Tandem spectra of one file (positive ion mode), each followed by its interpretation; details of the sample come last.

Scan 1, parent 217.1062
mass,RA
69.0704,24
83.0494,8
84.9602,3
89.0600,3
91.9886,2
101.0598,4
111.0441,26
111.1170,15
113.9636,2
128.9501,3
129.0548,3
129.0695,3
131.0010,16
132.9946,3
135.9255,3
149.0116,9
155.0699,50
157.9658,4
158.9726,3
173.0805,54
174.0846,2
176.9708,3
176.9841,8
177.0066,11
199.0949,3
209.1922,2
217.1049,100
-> Formula candidates: C10H17O5+ 0.90. If right, neutral C10H16O5, [M+H]+. If C10H17O5+: assigned ions: 173.0805 C8H13O4+, 155.0699 C8H11O3+, 129.0548 C6H9O3+, 111.1170 C8H15+, 111.0441 C6H7O2+, 101.0598 C5H9O2+, 89.0600 C4H9O2+, 83.0494 C5H7O+, 69.0704 C5H9+. Retention 14.4 min.

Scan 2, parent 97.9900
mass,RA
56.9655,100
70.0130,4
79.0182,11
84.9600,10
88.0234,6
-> Likely inorganic or metal-containing ion. This scan alone may not settle the call. Estimated probability 0.78. Retention 14.4 min.

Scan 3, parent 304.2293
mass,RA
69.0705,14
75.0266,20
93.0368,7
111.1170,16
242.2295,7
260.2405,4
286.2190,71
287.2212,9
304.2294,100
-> Neutral losses: H2O to 286.2190. Formula candidates: C16H34NO2S+ 0.59. If right, neutral C16H33NO2S, [M+H]+. If C16H34NO2S+: fragments: 286.2190 C16H32NOS+, 260.2405 C15H34NS+, 111.1170 C8H15+, 93.0368 C3H9OS+, 75.0266 C3H7S+, 69.0705 C5H9+. Retention 14.2 min.

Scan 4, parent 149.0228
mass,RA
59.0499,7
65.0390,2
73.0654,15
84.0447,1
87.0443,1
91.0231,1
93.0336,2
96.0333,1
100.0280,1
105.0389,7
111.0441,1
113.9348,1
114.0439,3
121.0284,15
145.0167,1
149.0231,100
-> Composition C8H5O3+; not identified further. Retention 14.3 min.

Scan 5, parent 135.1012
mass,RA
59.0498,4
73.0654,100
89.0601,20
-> Likely 2-(2-Ethoxyethoxy)ethanol, CCOCCOCCO (C6H14O3, [M+H]+). Likely class: Organooxygen compounds. Estimated probability 0.80. Retention 14.3 min.
Candidates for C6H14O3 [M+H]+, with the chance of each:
  2-(2-Ethoxyethoxy)ethanol, CCOCCOCCO (0.80)
  other (0.20)
Assigned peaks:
  59.0498 C3H7O+
  73.0654 C4H9O+ from *CCOCC
  89.0601 C4H9O2+

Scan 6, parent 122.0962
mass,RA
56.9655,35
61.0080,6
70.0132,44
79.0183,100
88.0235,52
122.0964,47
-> Tentative composition C8H12N+. This spectrum alone may not be enough to confirm it. Some main peaks are unassigned, so the spectrum may be mixed. Retention 14.3 min.

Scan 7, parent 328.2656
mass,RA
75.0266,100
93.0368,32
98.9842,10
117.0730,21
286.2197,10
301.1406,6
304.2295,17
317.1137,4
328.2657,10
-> Formula candidates: C19H38NOS+ 0.16. Retention 14.2 min.

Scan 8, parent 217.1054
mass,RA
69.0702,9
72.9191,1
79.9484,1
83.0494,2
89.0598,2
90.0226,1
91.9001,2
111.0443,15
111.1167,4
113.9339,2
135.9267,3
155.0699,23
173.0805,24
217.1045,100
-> By mass alone: 111.1167 C8H15+, 111.0443 C6H7O2+, 89.0598 C4H9O2+, 83.0494 C5H7O+. Formula candidates: C10H17O5+ 0.39. Retention 14.3 min.

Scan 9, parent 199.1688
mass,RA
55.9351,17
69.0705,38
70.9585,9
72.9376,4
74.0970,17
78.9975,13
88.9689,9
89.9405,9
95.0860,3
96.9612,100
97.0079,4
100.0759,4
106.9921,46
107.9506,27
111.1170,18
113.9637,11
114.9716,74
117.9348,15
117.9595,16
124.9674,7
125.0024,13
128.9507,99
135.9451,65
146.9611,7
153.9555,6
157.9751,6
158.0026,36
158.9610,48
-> Tentative composition C12H23O2+. Some main peaks are unassigned, so the spectrum may be mixed. Retention 14.4 min.

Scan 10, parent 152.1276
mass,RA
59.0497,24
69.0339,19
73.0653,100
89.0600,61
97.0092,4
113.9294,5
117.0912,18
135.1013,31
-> Likely 2-(2-Ethoxyethoxy)ethanol, CCOCCOCCO (C6H14O3, [M+NH4]+). Likely class: Organooxygen compounds. Estimated probability 0.80. Retention 14.2 min.
Candidates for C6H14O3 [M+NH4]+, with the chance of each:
  2-(2-Ethoxyethoxy)ethanol, CCOCCOCCO (0.80)
  other (0.20)
Assigned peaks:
  59.0497 C3H7O+
  69.0339 C4H5O+
  73.0653 C4H9O+ from *CCOCC
  89.0600 C4H9O2+
  117.0912 C6H13O2+
  135.1013 C6H15O3+

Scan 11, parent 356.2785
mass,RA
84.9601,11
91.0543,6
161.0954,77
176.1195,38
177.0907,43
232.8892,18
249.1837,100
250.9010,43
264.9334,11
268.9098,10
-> Tentative composition C20H38NO4+. This scan alone may not settle the call. Some main peaks are unassigned, so the spectrum may be mixed. Retention 14.4 min.

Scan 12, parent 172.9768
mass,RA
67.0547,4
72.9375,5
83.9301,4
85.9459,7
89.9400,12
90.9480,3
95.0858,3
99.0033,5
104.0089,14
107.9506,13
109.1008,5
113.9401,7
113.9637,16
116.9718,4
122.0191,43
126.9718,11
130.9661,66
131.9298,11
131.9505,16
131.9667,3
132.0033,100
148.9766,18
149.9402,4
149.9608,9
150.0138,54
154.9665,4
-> Likely inorganic or metal-containing ion. Estimated probability 0.80. Retention 14.5 min.

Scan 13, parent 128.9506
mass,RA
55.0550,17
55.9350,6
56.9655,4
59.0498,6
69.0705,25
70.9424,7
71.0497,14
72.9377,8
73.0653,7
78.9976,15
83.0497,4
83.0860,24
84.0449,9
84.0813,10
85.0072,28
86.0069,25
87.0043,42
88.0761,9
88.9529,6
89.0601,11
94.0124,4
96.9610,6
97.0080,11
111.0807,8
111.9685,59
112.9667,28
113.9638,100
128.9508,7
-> Unknown. Retention 14.4 min.

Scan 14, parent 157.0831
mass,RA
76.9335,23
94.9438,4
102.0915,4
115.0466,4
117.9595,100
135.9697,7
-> Composition C6H14NaO3+; not identified further. This ion alone may not settle the call. Some main peaks are unassigned, so the spectrum may be mixed. Retention 14.3 min.

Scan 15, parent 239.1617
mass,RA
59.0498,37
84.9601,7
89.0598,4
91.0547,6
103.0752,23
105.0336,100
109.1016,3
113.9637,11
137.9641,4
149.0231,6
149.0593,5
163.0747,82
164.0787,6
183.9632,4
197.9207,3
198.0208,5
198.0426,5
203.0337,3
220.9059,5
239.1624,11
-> Tentative composition C12H24NaO3+. This spectrum alone may not be enough to confirm it. Retention 14.4 min.

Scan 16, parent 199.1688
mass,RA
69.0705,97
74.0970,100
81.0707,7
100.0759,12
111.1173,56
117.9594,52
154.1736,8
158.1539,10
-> C12H23O2+; most likely C12H22O2 as [M+H]+. No structure assigned. Retention 14.3 min.

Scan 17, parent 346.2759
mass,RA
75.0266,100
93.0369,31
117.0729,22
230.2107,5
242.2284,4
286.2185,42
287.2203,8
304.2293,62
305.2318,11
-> Neutral losses: C3H6 to 304.2293. Formula candidates: C19H40NO2S+ 0.18. Retention 14.3 min.

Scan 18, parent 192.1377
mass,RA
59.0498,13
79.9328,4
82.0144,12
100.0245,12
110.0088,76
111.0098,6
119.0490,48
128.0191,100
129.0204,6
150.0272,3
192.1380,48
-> Tentative composition C12H18NO+. This scan alone may not settle the call. Some main peaks are unassigned, so the spectrum may be mixed. Retention 14.3 min.

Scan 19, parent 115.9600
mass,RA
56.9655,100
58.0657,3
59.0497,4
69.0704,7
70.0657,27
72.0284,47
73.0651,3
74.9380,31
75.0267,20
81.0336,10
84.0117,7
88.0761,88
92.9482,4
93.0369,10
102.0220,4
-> No annotation. Retention 14.4 min.

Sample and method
Listed for the study as a whole: Bacteria, Fungi
Acquired on: Q Exactive Plus
Setting: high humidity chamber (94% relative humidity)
Material: building material coupon swab
Dataset: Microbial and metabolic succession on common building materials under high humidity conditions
Tags: metabolomics, built environment
